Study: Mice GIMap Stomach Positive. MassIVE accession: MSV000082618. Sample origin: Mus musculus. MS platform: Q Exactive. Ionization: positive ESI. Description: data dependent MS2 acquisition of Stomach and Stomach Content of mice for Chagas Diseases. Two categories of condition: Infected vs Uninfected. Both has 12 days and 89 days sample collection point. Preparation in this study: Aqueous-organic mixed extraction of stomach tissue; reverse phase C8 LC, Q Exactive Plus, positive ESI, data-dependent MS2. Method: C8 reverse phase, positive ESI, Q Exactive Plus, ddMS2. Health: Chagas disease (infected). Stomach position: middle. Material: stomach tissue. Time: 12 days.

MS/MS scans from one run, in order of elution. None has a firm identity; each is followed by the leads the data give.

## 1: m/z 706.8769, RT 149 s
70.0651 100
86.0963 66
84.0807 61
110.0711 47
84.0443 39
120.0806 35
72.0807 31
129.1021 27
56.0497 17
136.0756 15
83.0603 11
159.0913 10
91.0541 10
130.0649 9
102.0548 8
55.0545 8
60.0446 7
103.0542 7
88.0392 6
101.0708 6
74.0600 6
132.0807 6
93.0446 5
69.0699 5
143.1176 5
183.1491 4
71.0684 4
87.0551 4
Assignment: Low-mass fragments fit 159.0913 C10H11N2+, 136.0756 C8H10NO+, 132.0807 C9H10N+, 130.0649 C9H8N+, 129.1021 C6H13N2O+, 120.0806 C8H10N+, 110.0711 C5H8N3+, 103.0542 C8H7+, 102.0548 C4H8NO2+, 101.0708 C4H9N2O+, 93.0446 C5H5N2+, 91.0541 C7H7+, 88.0392 C3H6NO2+, 86.0963 C5H12N+, 84.0807 C5H10N+, 84.0443 C4H6NO+, 83.0603 C4H7N2+, 74.0600 C3H8NO+, 72.0807 C4H10N+, 70.0651 C4H8N+, 60.0446 C2H6NO+, 56.0497 C3H6N+, 55.0545 C4H7+.

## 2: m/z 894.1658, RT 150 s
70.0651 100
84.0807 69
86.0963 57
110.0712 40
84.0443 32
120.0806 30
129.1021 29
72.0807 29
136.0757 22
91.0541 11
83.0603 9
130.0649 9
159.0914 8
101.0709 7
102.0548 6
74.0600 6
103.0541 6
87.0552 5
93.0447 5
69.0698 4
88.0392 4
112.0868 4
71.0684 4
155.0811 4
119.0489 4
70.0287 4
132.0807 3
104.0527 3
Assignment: Low-mass fragments fit 159.0914 C10H11N2+, 136.0757 C8H10NO+, 130.0649 C9H8N+, 129.1021 C6H13N2O+, 120.0806 C8H10N+, 110.0712 C5H8N3+, 103.0541 C8H7+, 102.0548 C4H8NO2+, 101.0709 C4H9N2O+, 91.0541 C7H7+, 87.0552 C3H7N2O+, 86.0963 C5H12N+, 84.0807 C5H10N+, 84.0443 C4H6NO+, 83.0603 C4H7N2+, 74.0600 C3H8NO+, 72.0807 C4H10N+, 70.0651 C4H8N+.

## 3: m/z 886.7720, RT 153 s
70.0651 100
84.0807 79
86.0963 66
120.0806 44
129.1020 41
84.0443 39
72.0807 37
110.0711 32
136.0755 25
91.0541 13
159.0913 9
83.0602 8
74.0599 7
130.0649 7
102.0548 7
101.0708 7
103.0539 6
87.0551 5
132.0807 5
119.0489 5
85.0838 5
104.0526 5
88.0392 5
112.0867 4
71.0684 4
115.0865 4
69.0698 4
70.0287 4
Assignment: Low-mass fragments fit 159.0913 C10H11N2+, 136.0755 C8H10NO+, 130.0649 C9H8N+, 129.1020 C6H13N2O+, 120.0806 C8H10N+, 110.0711 C5H8N3+, 103.0539 C8H7+, 102.0548 C4H8NO2+, 101.0708 C4H9N2O+, 91.0541 C7H7+, 87.0551 C3H7N2O+, 86.0963 C5H12N+, 84.0807 C5H10N+, 84.0443 C4H6NO+, 83.0602 C4H7N2+, 74.0599 C3H8NO+, 72.0807 C4H10N+, 70.0651 C4H8N+.

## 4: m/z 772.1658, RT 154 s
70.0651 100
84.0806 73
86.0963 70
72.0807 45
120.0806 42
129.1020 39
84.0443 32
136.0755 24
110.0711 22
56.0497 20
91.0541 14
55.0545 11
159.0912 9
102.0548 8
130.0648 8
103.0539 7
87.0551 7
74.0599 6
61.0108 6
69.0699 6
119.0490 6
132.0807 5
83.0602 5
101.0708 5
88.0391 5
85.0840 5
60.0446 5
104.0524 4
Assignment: Low-mass fragments fit 159.0912 C10H11N2+, 136.0755 C8H10NO+, 132.0807 C9H10N+, 130.0648 C9H8N+, 129.1020 C6H13N2O+, 120.0806 C8H10N+, 110.0711 C5H8N3+, 103.0539 C8H7+, 102.0548 C4H8NO2+, 101.0708 C4H9N2O+, 91.0541 C7H7+, 87.0551 C3H7N2O+, 86.0963 C5H12N+, 84.0806 C5H10N+, 84.0443 C4H6NO+, 83.0602 C4H7N2+, 74.0599 C3H8NO+, 72.0807 C4H10N+, 70.0651 C4H8N+, 69.0699 C5H9+, 56.0497 C3H6N+, 55.0545 C4H7+.

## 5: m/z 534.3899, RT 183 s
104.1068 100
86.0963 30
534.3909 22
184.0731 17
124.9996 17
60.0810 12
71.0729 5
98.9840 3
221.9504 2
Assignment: Probably LPC O-20:2, C28H56NO6P, as [M+H]+.
Peak formulas, by exact mass: 534.3909 = C28H57NO6P+ precursor; 184.0731 = C5H15NO4P+; 124.9996 = C2H6O4P+; 104.1068 = C5H14NO+; 86.0963 = C5H12N+; 60.0810 = C3H10N+

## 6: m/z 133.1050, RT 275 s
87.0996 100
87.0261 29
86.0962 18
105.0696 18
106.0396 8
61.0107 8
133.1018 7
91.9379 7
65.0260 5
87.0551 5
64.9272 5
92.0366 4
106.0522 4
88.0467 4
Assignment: Losses from the precursor: CH2O2 to 87.0996.

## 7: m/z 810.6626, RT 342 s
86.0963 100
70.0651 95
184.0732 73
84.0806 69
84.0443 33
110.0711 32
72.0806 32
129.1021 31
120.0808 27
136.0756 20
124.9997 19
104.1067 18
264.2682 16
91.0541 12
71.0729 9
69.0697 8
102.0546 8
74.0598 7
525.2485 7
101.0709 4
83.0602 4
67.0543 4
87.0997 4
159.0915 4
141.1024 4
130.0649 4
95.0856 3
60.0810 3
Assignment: Low-mass fragments fit 136.0756 C8H10NO+, 129.1021 C6H13N2O+, 120.0808 C8H10N+, 110.0711 C5H8N3+, 104.1067 C5H14NO+, 102.0546 C4H8NO2+, 91.0541 C7H7+, 86.0963 C5H12N+, 84.0806 C5H10N+, 84.0443 C4H6NO+, 74.0598 C3H8NO+, 72.0806 C4H10N+, 70.0651 C4H8N+, 69.0697 C5H9+.

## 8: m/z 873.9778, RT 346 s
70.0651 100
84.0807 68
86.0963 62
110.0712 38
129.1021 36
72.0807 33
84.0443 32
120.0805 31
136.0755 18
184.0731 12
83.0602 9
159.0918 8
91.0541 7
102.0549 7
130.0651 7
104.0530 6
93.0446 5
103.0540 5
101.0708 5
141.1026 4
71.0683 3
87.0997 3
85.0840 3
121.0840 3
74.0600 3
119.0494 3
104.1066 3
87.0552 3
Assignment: Low-mass fragments fit 159.0918 C10H11N2+, 136.0755 C8H10NO+, 130.0651 C9H8N+, 129.1021 C6H13N2O+, 120.0805 C8H10N+, 110.0712 C5H8N3+, 103.0540 C8H7+, 102.0549 C4H8NO2+, 101.0708 C4H9N2O+, 93.0446 C5H5N2+, 91.0541 C7H7+, 86.0963 C5H12N+, 84.0807 C5H10N+, 84.0443 C4H6NO+, 83.0602 C4H7N2+, 72.0807 C4H10N+, 70.0651 C4H8N+.
